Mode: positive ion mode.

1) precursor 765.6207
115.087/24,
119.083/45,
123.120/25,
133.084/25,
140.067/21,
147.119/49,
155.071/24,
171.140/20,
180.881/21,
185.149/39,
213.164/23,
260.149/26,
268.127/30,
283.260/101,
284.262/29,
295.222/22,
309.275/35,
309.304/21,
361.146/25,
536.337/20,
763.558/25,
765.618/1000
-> By mass alone: 115.087 C5H11N2O+. No confident formula. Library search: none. It comes off at 554 s.

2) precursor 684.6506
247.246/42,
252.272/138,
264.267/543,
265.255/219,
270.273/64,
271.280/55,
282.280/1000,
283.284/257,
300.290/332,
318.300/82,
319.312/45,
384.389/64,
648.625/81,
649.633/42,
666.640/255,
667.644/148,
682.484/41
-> Neutral losses: H2O to 666.640. Main product ions: 282.280 C18H36NO+, 264.267 C18H34N+. A weak lead: Cer 42:0;O4, C42H85NO5, [M+H]+. Estimated probability 0.52. It comes off at 557 s.

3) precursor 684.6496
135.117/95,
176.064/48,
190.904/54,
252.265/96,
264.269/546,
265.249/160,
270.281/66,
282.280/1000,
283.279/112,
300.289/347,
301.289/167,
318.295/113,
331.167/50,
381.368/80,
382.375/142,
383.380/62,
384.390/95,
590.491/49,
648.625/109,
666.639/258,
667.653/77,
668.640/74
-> Neutral losses: H2O to 666.639, 2 H2O to 648.625. A weak lead: Cer 42:0;O4, C42H85NO5, [M+H]+. Estimated probability 0.51. It comes off at 563 s.

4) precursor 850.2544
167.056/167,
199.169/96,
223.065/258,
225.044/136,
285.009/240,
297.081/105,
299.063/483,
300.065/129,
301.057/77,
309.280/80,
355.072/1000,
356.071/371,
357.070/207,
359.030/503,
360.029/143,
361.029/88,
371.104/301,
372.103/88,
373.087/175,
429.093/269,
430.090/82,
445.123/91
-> Reads as siloxane background ion. Estimated probability 0.95. It comes off at 565 s.

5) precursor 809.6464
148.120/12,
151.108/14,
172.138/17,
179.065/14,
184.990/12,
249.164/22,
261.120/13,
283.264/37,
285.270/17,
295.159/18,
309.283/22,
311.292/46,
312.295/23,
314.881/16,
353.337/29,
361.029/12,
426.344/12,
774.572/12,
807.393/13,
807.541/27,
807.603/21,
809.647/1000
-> Ion formula probably C46H90NaO9+. Another ion of the same compound would help confirm this. It comes off at 531 s.

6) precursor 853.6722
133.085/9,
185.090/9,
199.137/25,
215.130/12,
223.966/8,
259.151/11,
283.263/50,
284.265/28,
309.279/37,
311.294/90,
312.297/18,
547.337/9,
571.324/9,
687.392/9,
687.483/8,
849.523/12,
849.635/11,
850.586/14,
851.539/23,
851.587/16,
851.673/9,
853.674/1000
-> Peaks explained: 311.294 C20H39O2+, 309.279 C20H37O2+, 283.263 C18H35O2+. Ion formula probably C50H93O10+. It comes off at 508 s.

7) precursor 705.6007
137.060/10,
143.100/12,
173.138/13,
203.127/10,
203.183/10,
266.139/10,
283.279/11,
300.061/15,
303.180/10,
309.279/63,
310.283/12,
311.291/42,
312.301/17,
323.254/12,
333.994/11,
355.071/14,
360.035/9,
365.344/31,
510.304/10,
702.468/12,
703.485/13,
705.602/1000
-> Ion formula probably C44H81O6+. It comes off at 526 s.

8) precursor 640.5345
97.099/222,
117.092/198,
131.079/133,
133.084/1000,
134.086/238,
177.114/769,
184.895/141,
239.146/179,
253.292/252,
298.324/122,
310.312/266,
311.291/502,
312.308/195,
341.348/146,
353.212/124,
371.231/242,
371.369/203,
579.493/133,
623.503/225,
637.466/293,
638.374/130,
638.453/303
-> Ion formula probably C34H74NO9+. A better scan would help confirm this. Much of the strong signal is not assigned to this ion. It comes off at 511 s.

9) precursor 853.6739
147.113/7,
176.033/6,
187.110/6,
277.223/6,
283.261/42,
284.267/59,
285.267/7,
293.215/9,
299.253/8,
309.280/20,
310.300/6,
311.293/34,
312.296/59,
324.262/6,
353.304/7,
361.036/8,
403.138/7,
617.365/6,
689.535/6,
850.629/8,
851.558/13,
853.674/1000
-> Ion formula C48H94NaO10+; adduct and structure open. Another ion of the same compound would help confirm this. It comes off at 509 s.

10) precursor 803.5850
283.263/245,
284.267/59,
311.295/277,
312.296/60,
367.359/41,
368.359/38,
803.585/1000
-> Likely formula C42H84O12 ([M+Na]+, ion C42H84NaO12+). Another ion of the same compound would help confirm this. Estimated probability 0.89. It comes off at 546 s.

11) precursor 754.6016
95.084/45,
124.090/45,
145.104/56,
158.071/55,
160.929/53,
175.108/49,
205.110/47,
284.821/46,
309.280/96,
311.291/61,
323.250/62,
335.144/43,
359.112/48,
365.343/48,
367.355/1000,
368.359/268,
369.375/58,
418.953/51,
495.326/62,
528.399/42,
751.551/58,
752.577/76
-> Likely formula C40H80O11 ([M+NH4]+, ion C40H84NO11+). A better scan would help confirm this. Estimated probability 0.90. It comes off at 548 s.
Structure candidates for C40H80O11 [M+NH4]+, most likely first: CCCCCCCCCCCCCCCCCCCCCC(=O)OCCOCCOCCOCCOCCOCCOCCOCCOCCO (in silico), p=0.16; none of these, p=0.84

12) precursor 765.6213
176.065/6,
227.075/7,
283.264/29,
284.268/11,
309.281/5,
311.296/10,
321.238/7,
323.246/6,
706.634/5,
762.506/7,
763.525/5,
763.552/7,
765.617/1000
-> Tentatively CCCCCCCCCCCCCCCCCC(=O)OCCOCCOCCOCCOCCOC(=O)CCCCCCCCCCCCCCC or a related isomer (C44H86O8, [M+Na]+). Another ion of the same compound would help confirm this. Estimated probability 0.52. It comes off at 557 s.

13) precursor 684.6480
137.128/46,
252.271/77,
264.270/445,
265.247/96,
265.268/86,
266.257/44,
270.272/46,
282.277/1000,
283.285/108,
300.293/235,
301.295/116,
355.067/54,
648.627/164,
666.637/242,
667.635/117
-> Neutral losses: H2O to 666.637, 2 H2O to 648.627. Ion formula probably C42H86NO5+. A better scan would help confirm this. Estimated probability 0.80. It comes off at 556 s.

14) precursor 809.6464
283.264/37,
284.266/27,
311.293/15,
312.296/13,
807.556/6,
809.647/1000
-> Tentatively CCCCCCCCCCCCCCCCCC(=O)OCCOCCOCCOCCOCCOCCOC(=O)CCCCCCCCCCCCCCC or a related isomer (C46H90O9, [M+Na]+). Another ion of the same compound would help confirm this. Estimated probability 0.69. It comes off at 537 s.

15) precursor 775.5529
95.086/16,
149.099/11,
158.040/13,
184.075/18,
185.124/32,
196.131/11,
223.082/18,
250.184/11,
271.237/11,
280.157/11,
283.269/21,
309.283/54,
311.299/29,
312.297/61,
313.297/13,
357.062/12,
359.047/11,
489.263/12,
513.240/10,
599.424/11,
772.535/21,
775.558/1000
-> By mass alone: 95.086 C7H11+. No confident formula. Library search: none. It comes off at 502 s.

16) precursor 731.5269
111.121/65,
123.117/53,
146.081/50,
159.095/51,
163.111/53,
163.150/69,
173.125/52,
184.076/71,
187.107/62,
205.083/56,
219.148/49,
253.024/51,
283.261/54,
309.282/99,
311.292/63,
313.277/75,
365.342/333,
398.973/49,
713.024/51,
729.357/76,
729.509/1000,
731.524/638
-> Ion formula probably C38H76NaO11+. Another ion of the same compound would help confirm this. It comes off at 521 s.

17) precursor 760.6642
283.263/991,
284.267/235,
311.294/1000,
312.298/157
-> [M+NH4]+ of C44H86O8; probably CCCCCCCCCCCCCCCCCC(=O)OCCOCCOCCOCCOCCOC(=O)CCCCCCCCCCCCCCC or a near isomer. Likely class: Glycerolipids. Estimated probability 0.78. It comes off at 567 s.
Structure candidates for C44H86O8 [M+NH4]+, most likely first: CCCCCCCCCCCCCCCCCC(=O)OCCOCCOCCOCCOCCOC(=O)CCCCCCCCCCCCCCC, p=0.78; none of these, p=0.22

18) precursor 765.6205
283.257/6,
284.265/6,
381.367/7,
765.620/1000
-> Ion formula probably C44H86NaO8+. Another ion of the same compound would help confirm this. It comes off at 560 s.

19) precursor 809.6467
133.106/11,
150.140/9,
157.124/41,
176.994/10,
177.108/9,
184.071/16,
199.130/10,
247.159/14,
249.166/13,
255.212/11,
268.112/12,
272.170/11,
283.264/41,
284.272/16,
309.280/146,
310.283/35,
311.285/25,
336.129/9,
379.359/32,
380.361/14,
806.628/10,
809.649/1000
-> Ion formula probably C46H90NaO9+. Another ion of the same compound would help confirm this. Estimated probability 0.53. It comes off at 532 s.

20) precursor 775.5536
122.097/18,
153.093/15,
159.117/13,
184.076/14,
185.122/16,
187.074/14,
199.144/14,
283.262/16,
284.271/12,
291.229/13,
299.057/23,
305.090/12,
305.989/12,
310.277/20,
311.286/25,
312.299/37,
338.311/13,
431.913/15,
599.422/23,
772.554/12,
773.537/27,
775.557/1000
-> By mass alone: 159.117 C12H15+, 122.097 C8H12N+. No confident formula. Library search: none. It comes off at 500 s.

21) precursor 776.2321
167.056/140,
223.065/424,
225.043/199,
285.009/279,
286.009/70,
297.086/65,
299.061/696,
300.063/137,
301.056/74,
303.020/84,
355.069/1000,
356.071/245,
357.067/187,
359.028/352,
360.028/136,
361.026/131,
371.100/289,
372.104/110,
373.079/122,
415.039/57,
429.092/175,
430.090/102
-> Reads as siloxane background ion. Estimated probability 0.95. It comes off at 542 s.

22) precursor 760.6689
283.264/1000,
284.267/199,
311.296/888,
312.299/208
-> Assigned ions: 311.296 C20H39O2+, 283.264 C18H35O2+. [M+NH4]+ of C44H86O8; probably CCCCCCCCCCCCCCCCCC(=O)OCCOCCOCCOCCOCCOC(=O)CCCCCCCCCCCCCCC or a near isomer. Likely class: Glycerolipids. Estimated probability 0.78. It comes off at 566 s.
Structure candidates for C44H86O8 [M+NH4]+, most likely first: CCCCCCCCCCCCCCCCCC(=O)OCCOCCOCCOCCOCCOC(=O)CCCCCCCCCCCCCCC, p=0.78; none of these, p=0.22

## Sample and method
Sample origin: Actinomycetes
Preparation in this study: Actinomycete culture extracts (ethyl acetate, DCM/MeOH and other fractions); UltiMate 3000 UPLC with Bruker Maxis Q-TOF, ESI.
Title: T ISH SEVEN STRAIN MODELLING
MassIVE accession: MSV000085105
